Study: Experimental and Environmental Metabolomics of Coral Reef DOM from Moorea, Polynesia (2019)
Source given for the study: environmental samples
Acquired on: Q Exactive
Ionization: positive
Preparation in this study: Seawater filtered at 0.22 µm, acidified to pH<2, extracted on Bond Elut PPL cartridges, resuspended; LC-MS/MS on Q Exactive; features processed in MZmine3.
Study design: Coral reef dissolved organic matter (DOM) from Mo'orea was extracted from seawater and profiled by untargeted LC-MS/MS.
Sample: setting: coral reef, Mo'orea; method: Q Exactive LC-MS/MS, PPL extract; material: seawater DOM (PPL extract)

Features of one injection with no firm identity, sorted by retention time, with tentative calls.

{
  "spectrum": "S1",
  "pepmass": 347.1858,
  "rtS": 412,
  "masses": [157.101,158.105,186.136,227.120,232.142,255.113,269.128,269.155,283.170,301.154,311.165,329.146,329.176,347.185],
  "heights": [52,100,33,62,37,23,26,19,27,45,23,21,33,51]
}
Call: Composition C20H27O5+; not identified further.
Assigned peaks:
  157.101: C12H13+
  269.155: C18H21O2+ (C2H6O3 lost)
  283.170: C19H23O2+ (CH2O2 + H2O lost)
  311.165: C20H23O3+ (2 H2O lost)
  329.176: C20H25O4+ (H2O lost)
  347.185: C20H27O5+ (precursor)

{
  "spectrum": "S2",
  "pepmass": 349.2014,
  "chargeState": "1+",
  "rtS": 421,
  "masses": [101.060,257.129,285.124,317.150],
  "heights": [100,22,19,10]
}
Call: Tentative composition C20H29O5+.
Structure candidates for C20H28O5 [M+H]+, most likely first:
  C=CCC1OC(CC2COC(C)(C)O2)C(OCc2ccccc2)C1O: 9%
  CC=C(C)C(=O)OC1CCC2(C)C3=C(COC3=O)C(O)CC2C1(C)C: 9%
  other: 82%
Assigned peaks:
  101.060: C5H9O2+

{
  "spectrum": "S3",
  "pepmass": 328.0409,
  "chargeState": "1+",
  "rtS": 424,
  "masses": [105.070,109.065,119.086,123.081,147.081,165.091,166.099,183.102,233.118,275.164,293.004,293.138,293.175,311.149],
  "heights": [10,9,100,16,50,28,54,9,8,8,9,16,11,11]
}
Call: Small ions: 123.081 C8H11O+, 119.086 C9H11+, 109.065 C7H9O+, 105.070 C8H9+. Formula candidates: C14H15ClNO4S+, score 0.38. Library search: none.

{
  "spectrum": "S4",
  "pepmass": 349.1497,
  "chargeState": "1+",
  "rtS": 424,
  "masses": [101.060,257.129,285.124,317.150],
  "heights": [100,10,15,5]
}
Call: Tentative composition C15H25O9+. This ion alone may not settle the call.
Assigned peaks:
  101.060: C5H9O2+

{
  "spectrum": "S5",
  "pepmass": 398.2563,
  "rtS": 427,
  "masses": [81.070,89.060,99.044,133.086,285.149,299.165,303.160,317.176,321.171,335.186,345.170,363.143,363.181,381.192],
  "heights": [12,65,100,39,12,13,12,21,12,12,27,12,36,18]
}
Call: Small ions: 133.086 C6H13O3+, 99.044 C5H7O2+, 89.060 C4H9O2+, 81.070 C6H9+. No formula scored well. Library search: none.

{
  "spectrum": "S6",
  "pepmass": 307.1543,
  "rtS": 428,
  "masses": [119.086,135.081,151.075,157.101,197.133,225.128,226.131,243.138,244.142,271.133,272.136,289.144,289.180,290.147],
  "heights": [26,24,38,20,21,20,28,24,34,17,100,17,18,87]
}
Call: Ion C17H23O5+, likely [M+H]+ of C17H22O5; structure open.
Structure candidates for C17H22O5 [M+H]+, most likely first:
  Tenulin, CC1CC2OC(=O)C3(C)C2C(OC3(C)O)C2(C)C(=O)C=CC12: 7%
  CC12C(=O)OC3CC4C(=O)CCCC4C4(CCC1(O)OC4)C32: 3%
  other: 90%
Assigned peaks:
  119.086: C9H11+
  135.081: C9H11O+
  151.075: C9H11O2+
  157.101: C12H13+
  197.133: C15H17+
  225.128: C16H17O+ (CH6O4 lost)
  243.138: C16H19O2+ (CH2O2 + H2O lost)
  271.133: C17H19O3+ (2 H2O lost)
  289.144: C17H21O4+ (H2O lost)

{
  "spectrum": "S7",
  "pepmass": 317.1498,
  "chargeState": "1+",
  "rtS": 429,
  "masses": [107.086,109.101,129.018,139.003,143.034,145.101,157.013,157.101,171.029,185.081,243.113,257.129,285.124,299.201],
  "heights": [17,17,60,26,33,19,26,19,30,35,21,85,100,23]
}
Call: Ion C17H21N2O4+, likely [M+H]+ of C17H20N2O4; structure open.
Assigned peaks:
  107.086: C8H11+
  109.101: C8H13+
  129.018: C5H5O4+
  143.034: C6H7O4+
  145.101: C11H13+
  157.101: C12H13+
  185.081: C9H13O4+
  243.113: C14H15N2O2+ (C3H6O2 lost)
  257.129: C15H17N2O2+ (C2H4O2 lost)
  285.124: C16H17N2O3+ (CH4O lost)

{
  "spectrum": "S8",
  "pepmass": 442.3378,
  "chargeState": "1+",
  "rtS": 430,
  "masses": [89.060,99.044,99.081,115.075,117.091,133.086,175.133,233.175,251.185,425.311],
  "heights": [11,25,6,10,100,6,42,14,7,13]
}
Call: Likely PPG (7), CC(O)COC(C)COC(C)COC(C)COC(C)COC(C)COC(C)CO (C21H44O8, [M+NH4]+). Class: Organooxygen compounds.
Structure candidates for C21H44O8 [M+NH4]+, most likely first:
  PPG (7), CC(O)COC(C)COC(C)COC(C)COC(C)COC(C)COC(C)CO: 73%
  CC(O)COCC(C)OCC(C)OCC(C)OCC(C)OCC(C)OCC(C)O: 4%
  other: 23%
Assigned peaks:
  89.060: C4H9O2+
  99.044: C5H7O2+
  99.081: C6H11O+
  115.075: C6H11O2+
  117.091: C6H13O2+
  133.086: C6H13O3+
  175.133: C9H19O3+
  233.175: C12H25O4+
  251.185: C12H27O5+
  425.311: C21H45O8+ (NH3 lost)

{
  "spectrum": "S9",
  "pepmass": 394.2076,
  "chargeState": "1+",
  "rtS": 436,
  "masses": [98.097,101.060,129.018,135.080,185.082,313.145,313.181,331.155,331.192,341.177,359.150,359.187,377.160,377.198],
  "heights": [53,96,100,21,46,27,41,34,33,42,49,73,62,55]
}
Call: Tentative composition C17H32NO9+.
Assigned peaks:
  101.060: C5H9O2+
  129.018: C5H5O4+
  135.080: C9H11O+
  185.082: C9H13O4+

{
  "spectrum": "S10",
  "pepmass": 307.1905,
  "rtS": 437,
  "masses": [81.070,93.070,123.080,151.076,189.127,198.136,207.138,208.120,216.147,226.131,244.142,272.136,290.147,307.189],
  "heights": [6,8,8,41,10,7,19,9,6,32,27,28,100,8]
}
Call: Composition C18H27O4+; not identified further. This scan alone may not settle the call. Much of the strong signal is not assigned to this ion.

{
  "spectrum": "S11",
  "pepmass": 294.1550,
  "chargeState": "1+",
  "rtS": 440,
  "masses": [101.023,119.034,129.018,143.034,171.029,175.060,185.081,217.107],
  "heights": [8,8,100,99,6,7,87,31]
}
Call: [M+NH4]+ of C12H20O7; best candidate, uncertain: CCCCOC(=O)CC(O)(CC(=O)OC)C(=O)OC.
Structure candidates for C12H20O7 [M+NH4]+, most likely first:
  CCCCOC(=O)CC(O)(CC(=O)OC)C(=O)OC: 64%
  other: 36%
Assigned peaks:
  101.023: C4H5O3+
  119.034: C4H7O4+
  129.018: C5H5O4+
  143.034: C6H7O4+
  175.060: C7H11O5+
  185.081: C9H13O4+
  217.107: C10H17O5+ (C2H7NO2 lost)

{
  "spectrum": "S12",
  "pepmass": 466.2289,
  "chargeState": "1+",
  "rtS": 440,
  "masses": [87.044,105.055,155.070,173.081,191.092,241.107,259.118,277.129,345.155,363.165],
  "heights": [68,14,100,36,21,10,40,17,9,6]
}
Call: Likely CC(O)CC(=O)OC(C)CC(=O)OC(C)CC(=O)OC(C)CC(=O)OC(C)CC(=O)O (C20H32O11, [M+NH4]+).
Structure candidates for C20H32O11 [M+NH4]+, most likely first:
  CC(O)CC(=O)OC(C)CC(=O)OC(C)CC(=O)OC(C)CC(=O)OC(C)CC(=O)O: 74%
  other: 26%
Assigned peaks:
  87.044: C4H7O2+
  105.055: C4H9O3+
  155.070: C8H11O3+
  173.081: C8H13O4+
  191.092: C8H15O5+
  241.107: C12H17O5+
  259.118: C12H19O6+
  277.129: C12H21O7+
  345.155: C16H25O8+
  363.165: C16H27O9+

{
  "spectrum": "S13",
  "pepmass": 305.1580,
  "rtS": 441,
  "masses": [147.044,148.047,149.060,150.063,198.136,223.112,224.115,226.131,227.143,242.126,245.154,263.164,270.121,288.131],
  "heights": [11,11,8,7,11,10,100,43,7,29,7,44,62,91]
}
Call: Composition C17H22NO4+; not identified further. The selected precursor is its M+1 isotope peak.

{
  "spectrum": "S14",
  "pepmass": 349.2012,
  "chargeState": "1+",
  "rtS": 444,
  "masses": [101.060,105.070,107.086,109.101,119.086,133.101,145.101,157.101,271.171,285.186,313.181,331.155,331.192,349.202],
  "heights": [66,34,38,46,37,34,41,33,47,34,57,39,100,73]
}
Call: Ion C20H29O5+, likely [M+H]+ of C20H28O5; structure open.
Assigned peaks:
  101.060: C5H9O2+
  105.070: C8H9+
  107.086: C8H11+
  109.101: C8H13+
  119.086: C9H11+
  133.101: C10H13+
  145.101: C11H13+
  157.101: C12H13+
  271.171: C18H23O2+ (C2H6O3 lost)
  285.186: C19H25O2+ (CH2O2 + H2O lost)
  313.181: C20H25O3+ (2 H2O lost)
  349.202: C20H29O5+ (precursor)

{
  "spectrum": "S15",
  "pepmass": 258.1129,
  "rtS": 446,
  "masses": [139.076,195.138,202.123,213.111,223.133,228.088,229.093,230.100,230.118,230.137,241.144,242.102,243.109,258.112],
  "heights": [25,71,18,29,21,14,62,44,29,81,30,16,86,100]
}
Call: Tentative composition C15H16NO3+. This ion alone may not settle the call. Much of the strong signal is not assigned to this ion.

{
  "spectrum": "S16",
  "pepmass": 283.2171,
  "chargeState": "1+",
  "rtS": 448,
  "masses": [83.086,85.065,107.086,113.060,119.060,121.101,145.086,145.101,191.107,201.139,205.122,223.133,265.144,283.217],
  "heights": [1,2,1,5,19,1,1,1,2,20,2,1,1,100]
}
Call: Ion C19H27N2+, likely [M+H]+ of C19H26N2; structure open.
Assigned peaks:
  83.086: C6H11+
  107.086: C8H11+
  119.060: C7H7N2+
  121.101: C9H13+
  145.101: C11H13+
  201.139: C13H17N2+ (C6H10 lost)
  283.217: C19H27N2+ (precursor)

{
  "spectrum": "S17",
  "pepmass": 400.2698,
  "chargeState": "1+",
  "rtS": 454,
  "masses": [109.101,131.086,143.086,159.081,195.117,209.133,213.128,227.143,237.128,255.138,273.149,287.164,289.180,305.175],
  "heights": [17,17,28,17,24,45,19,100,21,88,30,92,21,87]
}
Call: Ion C21H38NO6+, likely [M+NH4]+ of C21H34O6; structure open.
Assigned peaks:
  109.101: C8H13+
  131.086: C10H11+
  143.086: C11H11+
  159.081: C11H11O+
  195.117: C15H15+
  209.133: C16H17+
  213.128: C15H17O+
  287.164: C18H23O3+
  289.180: C18H25O3+
  305.175: C18H25O4+ (C3H13NO2 lost)

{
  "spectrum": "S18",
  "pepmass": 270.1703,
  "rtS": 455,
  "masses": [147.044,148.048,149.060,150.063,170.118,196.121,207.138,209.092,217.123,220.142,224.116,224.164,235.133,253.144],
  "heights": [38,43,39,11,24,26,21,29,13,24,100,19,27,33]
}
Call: Composition C14H24NO4+; not identified further. Much of the strong signal is not assigned to this ion.

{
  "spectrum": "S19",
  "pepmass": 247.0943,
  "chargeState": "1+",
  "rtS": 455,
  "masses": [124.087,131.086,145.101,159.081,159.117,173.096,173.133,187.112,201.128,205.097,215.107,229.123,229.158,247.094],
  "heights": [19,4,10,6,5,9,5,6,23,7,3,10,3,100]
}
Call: Ion C12H16NaO4+, likely [M+Na]+ of C12H16O4; structure open.

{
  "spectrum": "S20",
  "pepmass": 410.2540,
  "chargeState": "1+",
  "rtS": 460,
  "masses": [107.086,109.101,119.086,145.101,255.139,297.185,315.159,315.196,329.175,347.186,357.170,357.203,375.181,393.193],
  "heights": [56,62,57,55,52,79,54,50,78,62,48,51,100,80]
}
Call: Ion C22H36NO6+, likely [M+NH4]+ of C22H32O6; structure open.
Assigned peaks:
  107.086: C8H11+
  109.101: C8H13+
  119.086: C9H11+
  145.101: C11H13+
  297.185: C20H25O2+
  315.159: C19H23O4+ (C3H13NO2 lost)
  315.196: C20H27O3+ (C2H9NO3 lost)
  329.175: C20H25O4+ (C2H11NO2 lost)
  347.186: C20H27O5+ (C2H9NO lost)

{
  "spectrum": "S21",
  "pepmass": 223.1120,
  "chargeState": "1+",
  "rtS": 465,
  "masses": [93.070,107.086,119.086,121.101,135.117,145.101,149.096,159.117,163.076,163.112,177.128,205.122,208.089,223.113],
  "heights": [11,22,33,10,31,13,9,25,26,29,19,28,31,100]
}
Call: Composition C16H15O+; not identified further.

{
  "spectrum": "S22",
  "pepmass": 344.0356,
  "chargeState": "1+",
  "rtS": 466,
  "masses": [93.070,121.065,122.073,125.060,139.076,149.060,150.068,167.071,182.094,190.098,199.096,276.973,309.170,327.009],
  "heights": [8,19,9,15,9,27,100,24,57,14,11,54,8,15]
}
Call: Neutral losses: NH3 to 327.009. Small ions: 125.060 C7H9O2+, 121.065 C8H9O+, 93.070 C7H9+. No formula scored well. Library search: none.

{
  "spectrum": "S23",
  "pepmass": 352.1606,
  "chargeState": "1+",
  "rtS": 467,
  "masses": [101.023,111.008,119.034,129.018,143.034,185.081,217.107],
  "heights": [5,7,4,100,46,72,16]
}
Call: Tentatively CCCCOC(=O)COC(=O)CC(O)(CC(=O)OC)C(=O)OC or a related isomer (C14H22O9, [M+NH4]+).
Assigned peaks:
  101.023: C4H5O3+
  111.008: C5H3O3+
  119.034: C4H7O4+
  129.018: C5H5O4+
  143.034: C6H7O4+
  185.081: C9H13O4+
  217.107: C10H17O5+

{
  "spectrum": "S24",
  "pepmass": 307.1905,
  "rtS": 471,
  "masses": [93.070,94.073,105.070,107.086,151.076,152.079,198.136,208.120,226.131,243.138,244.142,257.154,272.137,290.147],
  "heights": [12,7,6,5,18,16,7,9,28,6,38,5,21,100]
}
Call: Composition C18H27O4+; not identified further. This scan alone may not settle the call. Much of the strong signal is not assigned to this ion.

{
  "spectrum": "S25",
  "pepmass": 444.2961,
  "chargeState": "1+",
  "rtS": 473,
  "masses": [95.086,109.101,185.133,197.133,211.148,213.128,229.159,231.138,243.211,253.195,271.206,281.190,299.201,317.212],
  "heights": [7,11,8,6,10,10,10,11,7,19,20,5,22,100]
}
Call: Ion C23H42NO7+, likely [M+NH4]+ of C23H38O7; structure open.
Assigned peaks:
  95.086: C7H11+
  109.101: C8H13+
  185.133: C14H17+
  197.133: C15H17+
  211.148: C16H19+
  213.128: C15H17O+
  229.159: C16H21O+
  231.138: C15H19O2+
  243.211: C18H27+
  281.190: C20H25O+
  299.201: C20H27O2+
  317.212: C20H29O3+

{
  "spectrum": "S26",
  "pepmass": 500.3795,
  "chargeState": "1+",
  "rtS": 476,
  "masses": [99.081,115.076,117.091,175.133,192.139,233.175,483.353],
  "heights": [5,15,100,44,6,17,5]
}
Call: Likely PPG (8), CC(O)COC(C)COC(C)COC(C)COC(C)COC(C)COC(C)COC(C)CO (C24H50O9, [M+NH4]+). Class: Organooxygen compounds.
Structure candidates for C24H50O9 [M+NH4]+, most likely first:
  PPG (8), CC(O)COC(C)COC(C)COC(C)COC(C)COC(C)COC(C)COC(C)CO: 77%
  OCCCOCCCOCCCOCCCOCCCOCCCOCCCOCCCO: 5%
  CC(O)COC(C)COC(C)COC(C)COCC(C)OCC(C)OCC(C)OCC(C)O: 4%
  other: 14%
Assigned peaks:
  99.081: C6H11O+
  115.076: C6H11O2+
  117.091: C6H13O2+
  175.133: C9H19O3+
  192.139: C12H18NO+
  233.175: C12H25O4+
  483.353: C24H51O9+ (NH3 lost)

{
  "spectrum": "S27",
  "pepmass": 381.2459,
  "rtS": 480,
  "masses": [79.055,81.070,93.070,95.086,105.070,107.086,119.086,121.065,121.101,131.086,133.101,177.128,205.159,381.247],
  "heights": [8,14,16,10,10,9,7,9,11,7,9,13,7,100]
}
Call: Formula candidates: C22H37O3S+, score 0.51. Assuming C22H37O3S+: fragment formulas: 205.159 C14H21O+, 177.128 C12H17O+, 133.101 C10H13+, 131.086 C10H11+, 121.101 C9H13+, 121.065 C8H9O+, 119.086 C9H11+, 107.086 C8H11+, 105.070 C8H9+, 95.086 C7H11+, 93.070 C7H9+, 81.070 C6H9+, 79.055 C6H7+. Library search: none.

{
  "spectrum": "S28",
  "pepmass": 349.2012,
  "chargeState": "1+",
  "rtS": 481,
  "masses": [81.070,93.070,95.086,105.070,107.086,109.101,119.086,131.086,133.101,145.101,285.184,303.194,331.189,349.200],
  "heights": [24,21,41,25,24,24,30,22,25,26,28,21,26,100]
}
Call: Ion C20H29O5+, likely [M+H]+ of C20H28O5; structure open.
Assigned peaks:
  81.070: C6H9+
  93.070: C7H9+
  95.086: C7H11+
  105.070: C8H9+
  107.086: C8H11+
  109.101: C8H13+
  119.086: C9H11+
  131.086: C10H11+
  133.101: C10H13+
  145.101: C11H13+
  349.200: C20H29O5+ (precursor)

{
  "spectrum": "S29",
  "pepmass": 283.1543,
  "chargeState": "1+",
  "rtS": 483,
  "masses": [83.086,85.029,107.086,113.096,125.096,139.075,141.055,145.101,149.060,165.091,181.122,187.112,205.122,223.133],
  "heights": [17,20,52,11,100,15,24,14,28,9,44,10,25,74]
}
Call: Ion C15H23O5+, likely [M+H]+ of C15H22O5; structure open.
Assigned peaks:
  83.086: C6H11+
  85.029: C4H5O2+
  107.086: C8H11+
  113.096: C7H13O+
  125.096: C8H13O+
  139.075: C8H11O2+
  141.055: C7H9O3+
  145.101: C11H13+
  149.060: C9H9O2+
  165.091: C10H13O2+
  181.122: C11H17O2+
  187.112: C13H15O+ (C2H8O4 lost)
  205.122: C13H17O2+ (C2H6O3 lost)
  223.133: C13H19O3+ (C2H4O2 lost)
